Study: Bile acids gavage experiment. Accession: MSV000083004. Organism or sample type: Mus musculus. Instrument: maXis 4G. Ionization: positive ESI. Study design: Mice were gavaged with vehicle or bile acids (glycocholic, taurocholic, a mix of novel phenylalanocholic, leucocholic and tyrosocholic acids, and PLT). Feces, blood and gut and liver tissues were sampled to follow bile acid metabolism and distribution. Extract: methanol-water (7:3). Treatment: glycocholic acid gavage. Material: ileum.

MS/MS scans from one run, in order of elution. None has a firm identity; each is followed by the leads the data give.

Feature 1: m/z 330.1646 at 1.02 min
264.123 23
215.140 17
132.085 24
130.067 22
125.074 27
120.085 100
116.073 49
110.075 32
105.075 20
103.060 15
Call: No formula scored well. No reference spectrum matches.

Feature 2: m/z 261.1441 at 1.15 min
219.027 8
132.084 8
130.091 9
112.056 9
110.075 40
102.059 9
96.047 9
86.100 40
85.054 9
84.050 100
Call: Composition C11H21N2O5+; not identified further. A better scan would help confirm this. Much of the strong signal is not assigned to this ion.

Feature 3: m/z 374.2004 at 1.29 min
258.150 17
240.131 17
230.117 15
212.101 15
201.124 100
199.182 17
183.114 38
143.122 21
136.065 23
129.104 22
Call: No formula scored well. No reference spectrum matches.

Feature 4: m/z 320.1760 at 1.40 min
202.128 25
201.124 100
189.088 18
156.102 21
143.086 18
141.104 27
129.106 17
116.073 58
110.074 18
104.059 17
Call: Low-mass fragments fit 143.086 C11H11+. No formula scored well. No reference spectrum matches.

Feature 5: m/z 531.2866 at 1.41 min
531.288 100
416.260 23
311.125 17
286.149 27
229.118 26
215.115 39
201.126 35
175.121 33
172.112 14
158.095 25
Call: Low-mass fragments fit 172.112 C12H14N+. No formula scored well. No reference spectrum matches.

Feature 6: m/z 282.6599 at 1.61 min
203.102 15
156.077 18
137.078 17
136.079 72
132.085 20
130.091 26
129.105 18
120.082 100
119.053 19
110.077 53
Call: No formula scored well. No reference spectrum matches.

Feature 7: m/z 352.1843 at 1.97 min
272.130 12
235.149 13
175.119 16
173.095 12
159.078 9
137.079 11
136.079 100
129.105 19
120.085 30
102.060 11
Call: Tentative composition C17H26N3O5+. Much of the strong signal is not assigned to this ion.

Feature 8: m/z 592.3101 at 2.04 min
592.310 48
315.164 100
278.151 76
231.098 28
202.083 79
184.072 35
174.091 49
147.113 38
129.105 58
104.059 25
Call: Low-mass fragments fit 147.113 C6H15N2O2+. No formula scored well. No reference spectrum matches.

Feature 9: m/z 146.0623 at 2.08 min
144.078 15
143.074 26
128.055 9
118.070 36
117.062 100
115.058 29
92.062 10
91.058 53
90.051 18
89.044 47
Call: Tentative composition C6H12NOS+. This spectrum alone may not be enough to confirm it.

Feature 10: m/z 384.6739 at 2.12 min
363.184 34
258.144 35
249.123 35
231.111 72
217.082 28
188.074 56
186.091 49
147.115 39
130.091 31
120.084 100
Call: No formula scored well. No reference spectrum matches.

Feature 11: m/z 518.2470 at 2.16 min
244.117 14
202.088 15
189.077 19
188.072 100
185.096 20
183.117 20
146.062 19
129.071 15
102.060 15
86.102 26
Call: Low-mass fragments fit 129.071 C10H9+. No formula scored well. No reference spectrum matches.

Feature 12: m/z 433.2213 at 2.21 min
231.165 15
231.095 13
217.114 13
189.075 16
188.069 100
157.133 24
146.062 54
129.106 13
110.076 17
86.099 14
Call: Tentative composition C25H29N4O3+. Much of the strong signal is not assigned to this ion.

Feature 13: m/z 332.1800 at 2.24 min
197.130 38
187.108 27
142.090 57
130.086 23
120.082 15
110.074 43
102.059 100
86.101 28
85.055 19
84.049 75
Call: Tentative composition C14H26N3O6+. Much of the strong signal is not assigned to this ion.

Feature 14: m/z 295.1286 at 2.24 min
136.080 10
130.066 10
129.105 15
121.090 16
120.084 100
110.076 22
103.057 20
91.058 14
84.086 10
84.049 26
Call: Tentative composition C14H19N2O5+. A better scan would help confirm this. Much of the strong signal is not assigned to this ion.

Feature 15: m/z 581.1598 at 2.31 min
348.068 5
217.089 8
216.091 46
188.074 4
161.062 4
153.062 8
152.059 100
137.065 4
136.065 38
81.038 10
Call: Tentatively Nc1nc2c(ncn2C2CC(O)C(COP(=O)(O)OCC3OC(n4cnc5c(N)ncnc54)CC3O)O2)c(=O)[nH]1 or a related isomer (C20H25N10O9P, [M+H]+). Estimated probability 0.51.
Possible structures for C20H25N10O9P [M+H]+ (probability): Nc1nc2c(ncn2C2CC(O)C(COP(=O)(O)OC3CC(n4cnc5c(N)ncnc54)OC3CO)O2)c(=O)[nH]1, p=0.25; Nc1nc2c(ncn2C2CC(O)C(COP(=O)(O)OCC3OC(n4cnc5c(N)ncnc54)CC3O)O2)c(=O)[nH]1, p=0.20; Nc1nc2c(ncn2C2CC(OP(=O)(O)OCC3OC(n4cnc5c(N)ncnc54)CC3O)C(CO)O2)c(=O)[nH]1, p=0.06; Nc1nc2c(ncn2C2OC(CO)CC2OP(=O)(O)OCC2OC(n3cnc4c(N)ncnc43)CC2O)c(=O)[nH]1, p=0.04; none of these, p=0.45

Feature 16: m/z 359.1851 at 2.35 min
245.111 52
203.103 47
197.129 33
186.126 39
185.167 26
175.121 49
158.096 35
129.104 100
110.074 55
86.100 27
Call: Low-mass fragments fit 158.096 C11H12N+. No formula scored well. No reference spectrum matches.

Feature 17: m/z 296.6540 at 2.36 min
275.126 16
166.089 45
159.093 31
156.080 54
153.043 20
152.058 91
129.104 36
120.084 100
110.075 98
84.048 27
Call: No formula scored well. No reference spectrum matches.

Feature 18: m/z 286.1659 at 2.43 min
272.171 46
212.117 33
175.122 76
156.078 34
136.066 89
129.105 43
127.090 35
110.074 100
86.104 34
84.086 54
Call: No formula scored well. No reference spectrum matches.

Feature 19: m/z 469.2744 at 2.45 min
237.134 61
223.157 32 C13H21NO2+•
220.109 21 C11H14N3O2+
209.136 13
187.110 12 C11H13N3+•
178.133 13
166.063 45 C9H10O3+•
155.082 30 C7H11N2O2+
147.079 13 C8H9N3+•
110.076 100
Call: Tentative composition C21H37N6O6+. Estimated probability 0.66.

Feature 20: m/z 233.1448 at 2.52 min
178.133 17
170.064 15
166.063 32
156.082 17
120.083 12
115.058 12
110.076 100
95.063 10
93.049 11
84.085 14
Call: No formula scored well. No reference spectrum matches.

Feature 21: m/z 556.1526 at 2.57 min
357.173 7
260.126 14
229.159 5
225.088 6
187.106 6
187.074 7
155.083 6 C5H16O3P+
147.078 6
136.065 100
129.106 10
Call: Tentative composition C20H27N7O10P+. Estimated probability 0.66.
Possible structures for C20H26N7O10P [M+H]+ (probability): Cc1cn(C2CC(OP(=O)(O)OCC3OC(n4cnc5c(N)ncnc54)CC3O)C(CO)O2)c(=O)[nH]c1=O, p=0.40; Cc1cn(C2CC(O)C(COP(=O)(O)OC3CC(n4cnc5c(N)ncnc54)OC3CO)O2)c(=O)[nH]c1=O, p=0.04; Cc1c2n(c(=O)[nH]c1=O)COC(CO)(COP(=O)(O)OC1CC(n3cnc4c(N)ncnc43)OC1CO)C2, p=0.04; none of these, p=0.52

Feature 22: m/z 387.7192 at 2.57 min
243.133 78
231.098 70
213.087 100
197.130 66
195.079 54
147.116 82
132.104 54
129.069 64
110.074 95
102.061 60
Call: No formula scored well. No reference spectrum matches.

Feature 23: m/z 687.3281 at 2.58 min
687.329 44 precursor
454.230 60
362.167 50
345.139 32
344.155 57 C12H26NO10+
327.129 46
326.171 54 C15H24N3O5+
213.088 100
185.091 57
86.102 26
Call: Ion C28H47N8O12+, likely [M+H]+ of C28H46N8O12; structure open. Estimated probability 0.88.

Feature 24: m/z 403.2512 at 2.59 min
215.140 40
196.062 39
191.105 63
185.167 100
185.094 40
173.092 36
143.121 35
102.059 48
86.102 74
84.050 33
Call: Low-mass fragments fit 173.092 C7H13N2O3+. No formula scored well. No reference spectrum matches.

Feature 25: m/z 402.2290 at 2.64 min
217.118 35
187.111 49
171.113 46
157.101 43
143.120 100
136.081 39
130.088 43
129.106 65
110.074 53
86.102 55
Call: Low-mass fragments fit 171.113 C8H15N2O2+. No formula scored well. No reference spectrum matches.

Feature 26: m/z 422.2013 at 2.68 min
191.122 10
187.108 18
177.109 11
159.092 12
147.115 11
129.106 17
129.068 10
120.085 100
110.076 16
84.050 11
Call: Low-mass fragments fit 159.092 C10H11N2+. No formula scored well. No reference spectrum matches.

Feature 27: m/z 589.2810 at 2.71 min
329.145 55
258.108 100 C10H16N3O5+
242.147 23 C6H20N5O5+
215.141 22
201.088 36 C8H13N2O4+
197.127 22 C8H15N5O+•
173.094 55 C10H11N3+•
157.135 26
129.068 40
86.101 22
Call: Ion C24H41N6O11+, likely [M+H]+ of C24H40N6O11; structure open. A better scan would help confirm this. Estimated probability 0.85.

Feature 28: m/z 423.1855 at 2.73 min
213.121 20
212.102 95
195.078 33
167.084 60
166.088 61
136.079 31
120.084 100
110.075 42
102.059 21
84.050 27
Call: Tentative composition C19H27N4O7+.

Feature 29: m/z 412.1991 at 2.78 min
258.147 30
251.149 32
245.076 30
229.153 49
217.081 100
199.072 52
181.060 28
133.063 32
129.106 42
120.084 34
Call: No formula scored well. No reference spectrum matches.

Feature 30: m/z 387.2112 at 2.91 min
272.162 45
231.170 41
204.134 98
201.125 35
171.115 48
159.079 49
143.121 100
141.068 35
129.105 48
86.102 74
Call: No formula scored well. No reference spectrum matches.
